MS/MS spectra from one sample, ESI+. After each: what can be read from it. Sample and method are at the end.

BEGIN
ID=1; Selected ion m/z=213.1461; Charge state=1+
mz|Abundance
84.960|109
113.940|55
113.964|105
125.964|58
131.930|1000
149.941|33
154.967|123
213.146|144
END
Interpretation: Best ion formula, uncertain: C10H22NaO3+. Another ion of the same compound would help confirm this. Much of the strong signal is not assigned to this ion. Observed at 14.9 min.

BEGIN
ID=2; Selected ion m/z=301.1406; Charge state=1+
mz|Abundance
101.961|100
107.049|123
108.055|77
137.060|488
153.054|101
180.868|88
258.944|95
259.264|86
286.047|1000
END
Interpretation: Best ion formula, uncertain: C16H22NaO4+. This scan alone may not settle the call. Observed at 14.9 min.

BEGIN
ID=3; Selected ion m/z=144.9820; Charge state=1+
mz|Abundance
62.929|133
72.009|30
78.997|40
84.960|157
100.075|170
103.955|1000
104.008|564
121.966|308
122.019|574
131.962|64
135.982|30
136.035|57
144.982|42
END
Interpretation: Reads as iron adduct ion (FeC3H7NO2+). This scan alone may not settle the call. Confidence 0.94. Observed at 14.9 min.

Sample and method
Organisms in the study include: Aspergillaceae sp., Meruliaceae sp.
Instrument: Q Exactive Plus
Material: unwetted wood shavings
Extract: 50/50 methanol/water
Project: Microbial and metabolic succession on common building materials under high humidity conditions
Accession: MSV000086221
